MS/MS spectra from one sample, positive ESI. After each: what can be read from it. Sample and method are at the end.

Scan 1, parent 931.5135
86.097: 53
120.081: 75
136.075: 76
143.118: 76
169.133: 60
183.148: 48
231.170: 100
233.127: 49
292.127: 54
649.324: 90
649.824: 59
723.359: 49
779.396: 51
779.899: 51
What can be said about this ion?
By mass alone: 120.081 C8H10N+, 86.097 C5H12N+. Possible markers: 120.081 (phenylalanine immonium), 86.097 (leucine or isoleucine immonium). Retention time: 5.3 min.

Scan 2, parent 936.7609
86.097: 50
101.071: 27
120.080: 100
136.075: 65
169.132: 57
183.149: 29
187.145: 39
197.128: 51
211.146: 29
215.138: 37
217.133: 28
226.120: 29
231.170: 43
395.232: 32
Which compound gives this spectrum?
By mass alone: 120.080 C8H10N+, 101.071 C4H9N2O+, 86.097 C5H12N+. Possible markers: 120.080 (phenylalanine immonium), 86.097 (leucine or isoleucine immonium). Retention time: 5.3 min.

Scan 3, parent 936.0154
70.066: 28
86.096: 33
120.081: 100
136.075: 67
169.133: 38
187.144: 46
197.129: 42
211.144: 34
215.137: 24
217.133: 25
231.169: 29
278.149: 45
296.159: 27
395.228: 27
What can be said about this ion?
By mass alone: 169.133 C9H17N2O+, 120.081 C8H10N+, 86.096 C5H12N+, 70.066 C4H8N+. Possible markers: 120.081 (phenylalanine immonium), 86.096 (leucine or isoleucine immonium), 70.066 (proline immonium). Retention time: 5.4 min.

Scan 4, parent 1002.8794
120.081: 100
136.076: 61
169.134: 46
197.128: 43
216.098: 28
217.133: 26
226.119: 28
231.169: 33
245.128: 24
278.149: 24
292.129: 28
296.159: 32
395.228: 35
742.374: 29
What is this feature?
By mass alone: 169.134 C9H17N2O+, 136.076 C8H10NO+, 120.081 C8H10N+. Possible markers: 136.076 (tyrosine immonium), 120.081 (phenylalanine immonium). Retention time: 5.4 min.

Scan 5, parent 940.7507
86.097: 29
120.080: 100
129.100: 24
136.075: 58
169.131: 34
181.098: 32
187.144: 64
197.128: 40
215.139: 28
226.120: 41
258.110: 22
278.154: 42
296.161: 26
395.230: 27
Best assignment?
By mass alone: 120.080 C8H10N+, 86.097 C5H12N+. Possible markers: 120.080 (phenylalanine immonium), 86.097 (leucine or isoleucine immonium). Retention time: 5.4 min.

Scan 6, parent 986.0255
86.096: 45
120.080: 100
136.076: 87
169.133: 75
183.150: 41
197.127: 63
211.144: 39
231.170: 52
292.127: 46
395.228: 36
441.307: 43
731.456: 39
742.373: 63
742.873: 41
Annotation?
By mass alone: 136.076 C8H10NO+, 120.080 C8H10N+, 86.096 C5H12N+. Possible markers: 136.076 (tyrosine immonium), 120.080 (phenylalanine immonium), 86.096 (leucine or isoleucine immonium). Retention time: 5.4 min.

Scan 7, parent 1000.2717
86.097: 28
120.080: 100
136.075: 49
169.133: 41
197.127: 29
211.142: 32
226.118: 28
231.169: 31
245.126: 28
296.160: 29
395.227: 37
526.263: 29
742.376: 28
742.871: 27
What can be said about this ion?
By mass alone: 120.080 C8H10N+, 86.097 C5H12N+. Possible markers: 120.080 (phenylalanine immonium), 86.097 (leucine or isoleucine immonium). Retention time: 5.4 min.

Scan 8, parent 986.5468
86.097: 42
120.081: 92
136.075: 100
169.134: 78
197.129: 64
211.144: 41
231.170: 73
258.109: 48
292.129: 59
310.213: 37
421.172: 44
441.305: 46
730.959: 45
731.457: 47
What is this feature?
By mass alone: 169.134 C9H17N2O+, 120.081 C8H10N+, 86.097 C5H12N+. Possible markers: 120.081 (phenylalanine immonium), 86.097 (leucine or isoleucine immonium). Retention time: 5.4 min.

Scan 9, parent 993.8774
86.096: 45 <C5H12N+>
120.081: 100 <C8H10N+>
136.074: 47 <C6H8N4+•>
169.133: 55 <C9H17N2O+>
183.149: 27 <C10H19N2O+>
197.129: 43 <C10H17N2O2+>
226.118: 26 <C10H16N3O3+>
231.171: 31 <C11H23N2O3+>
245.128: 29 <C14H17N2O2+>
258.110: 28
292.129: 29
296.161: 33
395.229: 31
526.259: 25
What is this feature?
Ion formula probably C56H113N8O6+. Another ion of the same compound would help confirm this. Confidence 0.51. Retention time: 5.4 min.

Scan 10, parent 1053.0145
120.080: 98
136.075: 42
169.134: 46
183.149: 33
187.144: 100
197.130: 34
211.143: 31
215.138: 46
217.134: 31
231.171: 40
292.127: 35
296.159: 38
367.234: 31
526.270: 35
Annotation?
By mass alone: 169.134 C9H17N2O+, 120.080 C8H10N+. Possible markers: 120.080 (phenylalanine immonium). Retention time: 5.4 min.

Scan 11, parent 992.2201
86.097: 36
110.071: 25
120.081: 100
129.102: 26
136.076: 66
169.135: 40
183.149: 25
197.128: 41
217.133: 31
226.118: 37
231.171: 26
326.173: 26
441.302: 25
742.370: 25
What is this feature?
By mass alone: 136.076 C8H10NO+, 120.081 C8H10N+. Possible markers: 136.076 (tyrosine immonium), 120.081 (phenylalanine immonium). Retention time: 5.5 min.

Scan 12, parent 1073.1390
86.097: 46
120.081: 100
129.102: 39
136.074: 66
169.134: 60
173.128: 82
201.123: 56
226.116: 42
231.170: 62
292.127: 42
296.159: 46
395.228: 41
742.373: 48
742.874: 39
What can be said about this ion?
By mass alone: 169.134 C9H17N2O+, 120.081 C8H10N+, 86.097 C5H12N+. Possible markers: 120.081 (phenylalanine immonium), 86.097 (leucine or isoleucine immonium). Retention time: 5.5 min.

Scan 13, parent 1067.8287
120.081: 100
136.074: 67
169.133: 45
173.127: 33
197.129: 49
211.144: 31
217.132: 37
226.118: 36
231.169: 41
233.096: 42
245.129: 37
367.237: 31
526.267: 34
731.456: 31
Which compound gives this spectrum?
By mass alone: 120.081 C8H10N+. Possible markers: 120.081 (phenylalanine immonium). Retention time: 5.5 min.

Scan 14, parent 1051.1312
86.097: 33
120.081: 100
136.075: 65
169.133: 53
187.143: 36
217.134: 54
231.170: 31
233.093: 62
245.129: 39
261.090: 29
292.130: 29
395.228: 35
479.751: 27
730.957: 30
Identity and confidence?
By mass alone: 120.081 C8H10N+. Possible markers: 120.081 (phenylalanine immonium). Retention time: 5.5 min.

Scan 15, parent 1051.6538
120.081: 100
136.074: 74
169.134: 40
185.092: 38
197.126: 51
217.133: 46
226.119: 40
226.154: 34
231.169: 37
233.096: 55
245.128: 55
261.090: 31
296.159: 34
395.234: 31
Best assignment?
By mass alone: 169.134 C9H17N2O+, 120.081 C8H10N+. Possible markers: 120.081 (phenylalanine immonium). Retention time: 5.6 min.

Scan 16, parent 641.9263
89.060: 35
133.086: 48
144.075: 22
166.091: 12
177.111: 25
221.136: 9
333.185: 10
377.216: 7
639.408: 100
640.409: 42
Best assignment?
By mass alone: 144.075 C5H10N3O2+, 133.086 C6H13O3+, 89.060 C4H9O2+. Possible markers: 133.086 (polyethylene glycol unit), 89.060 (polyethylene glycol unit). Retention time: 7.6 min.

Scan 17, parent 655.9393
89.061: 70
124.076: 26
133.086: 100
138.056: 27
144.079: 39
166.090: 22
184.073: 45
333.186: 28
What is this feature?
By mass alone: 133.086 C6H13O3+, 124.076 C7H10NO+. Possible markers: 133.086 (polyethylene glycol unit). Retention time: 8.3 min.

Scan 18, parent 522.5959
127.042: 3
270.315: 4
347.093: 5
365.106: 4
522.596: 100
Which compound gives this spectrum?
Ion formula probably C36H76N+. Retention time: 9.0 min.

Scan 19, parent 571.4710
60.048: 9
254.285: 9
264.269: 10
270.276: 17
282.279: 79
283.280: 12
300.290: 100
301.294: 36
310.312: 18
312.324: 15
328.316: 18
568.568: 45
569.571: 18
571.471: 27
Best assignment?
No confident match or formula. Retention time: 9.6 min.

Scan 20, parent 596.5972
135.002: 13
280.296: 9
281.303: 6
292.299: 11 <C20H38N+>
298.309: 11 <C19H40NO+>
310.309: 83 <C20H40NO+>
311.312: 23
312.327: 20 <C20H42NO+>
313.325: 11
328.320: 100 <C20H42NO2+>
329.326: 38
330.328: 6
340.356: 6 <C22H46NO+>
596.597: 56 <C38H78NO3+ precursor>
Best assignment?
A weak lead: Cer 38:0;O2, C38H77NO3, [M+H]+. Confidence 0.64. Retention time: 10.0 min.

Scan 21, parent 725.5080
148.998: 100 <C2H7NaO4P+>
167.008: 13 <C2H9NaO5P+>
575.505: 18 <C37H67O4+>
589.518: 75
596.469: 12
597.487: 25
598.488: 13
599.500: 58 <C37H68NaO4+>
600.508: 22
601.516: 26 <C37H70NaO4+>
603.533: 35 <C37H72NaO4+>
722.484: 16
723.492: 40
725.506: 43 <C39H75NaO8P+ precursor>
Which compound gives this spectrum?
Ion formula probably C39H75NaO8P+. Confidence 0.65. Retention time: 10.1 min.
Chance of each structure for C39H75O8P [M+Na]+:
- 0.22 1-palmitoyl-2-oleoyl-glycero-3-phosphoethanol, CCCCCCCCC=CCCCCCCCC(=O)OC(COC(=O)CCCCCCCCCCCCCCC)COP(=O)(O)OCC
- 0.12 CCCCCCCCC=CCCCCCCCC(=O)OCC(COP(=O)(O)OCC)OC(=O)CCCCCCCCCCCCCCC
- 0.05 CCCCCCCC=CCCCCCCCC(=O)OC(COC(=O)CCCCCCCCCCCCCCCC)COP(=O)(O)OCC
- 0.03 CCCCCC=CCCCCCCCC(=O)OC(COC(=O)CCCCCCCCCCCCCCCCCC)COP(=O)(O)OCC
- 0.58 something else

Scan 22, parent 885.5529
547.235: 16 <C33H31N4O4+>
548.237: 6
579.263: 4
606.248: 11 <C35H34N4O6+•>
607.256: 100 <C35H35N4O6+>
608.259: 38
609.261: 9
885.550: 10 <C55H73N4O6+ precursor>
What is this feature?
C55H73N4O6+; most likely C55H72N4O6 as [M+H]+. No structure assigned. Confidence 0.90. Retention time: 10.3 min.
Chance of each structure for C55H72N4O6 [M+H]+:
- 0.30 C=CC1=C(C)C2=NC1=CC1=NC(=C(CC)C1=CO)C=c1[nH]c3c(c1C)C(=O)C(C(=O)OC)C=3C1=NC(=C2)C(C)C1CCC(=O)OCC=C(C)CCCC(C)CCCC(C)CCCC(C)C
- 0.07 C=CC1=C(C)C2=NC1=CC1=NC(=CC3=NC4=C(C5=NC(=C2)C(C)C5CCC(=O)OCC=C(C)CCCC(C)CCCC(C)CCCC(C)C)C(O)(C(=O)OC)C(=O)C4=C3C)C(CC)=C1C
- 0.04 C=CC1=C2C=C3N=C(C=c4[nH]c5c(c4C)C(=O)C(C(=O)OC)C=5C4=NC(=CC(=N2)C1=CO)C(C)C4CCC(=O)OCC=C(C)CCCC(C)CCCC(C)CCCC(C)C)C(CC)=C3C
- 0.59 something else

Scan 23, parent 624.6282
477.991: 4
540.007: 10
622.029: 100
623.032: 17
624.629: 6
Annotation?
Ion formula probably C40H82NO3+. Much of the strong signal is not assigned to this ion. Retention time: 11.2 min.

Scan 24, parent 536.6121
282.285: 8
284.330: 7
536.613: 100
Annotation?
Composition C37H78N+; not identified further. This scan alone may not settle the call. Retention time: 11.8 min.

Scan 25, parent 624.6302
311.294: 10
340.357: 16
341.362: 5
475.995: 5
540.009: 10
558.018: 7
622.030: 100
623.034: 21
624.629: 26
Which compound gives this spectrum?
Ion formula probably C40H82NO3+. Much of the strong signal is not assigned to this ion. Retention time: 11.9 min.

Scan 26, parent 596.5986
280.302: 7
298.311: 8 <C19H40NO+>
309.323: 5
310.311: 81 <C20H40NO+>
311.313: 15
312.324: 20 <C20H42NO+>
327.335: 5
328.321: 100 <C20H42NO2+>
329.325: 22
340.356: 7 <C22H46NO+>
527.165: 8
578.583: 5 <C38H76NO2+>
596.597: 35 <C38H78NO3+ precursor>
What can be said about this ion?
A weak lead: Cer 38:0;O2, C38H77NO3, [M+H]+. Confidence 0.65. Retention time: 11.9 min.

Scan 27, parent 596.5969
280.297: 8
298.302: 6
310.311: 74 <C20H40NO+>
311.314: 19
312.328: 20
313.332: 8
328.321: 100 <C20H42NO2+>
329.324: 24
341.364: 6
596.597: 42 <C38H78NO3+ precursor>
Annotation?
A weak lead: Cer 38:0;O2, C38H77NO3, [M+H]+. Confidence 0.65. Retention time: 12.5 min.

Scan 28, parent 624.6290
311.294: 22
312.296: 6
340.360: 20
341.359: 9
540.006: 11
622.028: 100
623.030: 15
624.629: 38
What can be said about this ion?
Ion formula probably C40H82NO3+. Much of the strong signal is not assigned to this ion. Retention time: 12.6 min.

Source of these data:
Source given for the study: food metagenome
Acquired on: maXis
Food category: food_source_complex
Material: Yogurt_fruit_variety_whole_milk
Extract: ethanol-water (19:1)
Setting: solid material, frozen
Method: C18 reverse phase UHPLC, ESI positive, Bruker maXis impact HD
Study: GFOP - Food - Beverage - Data set 1
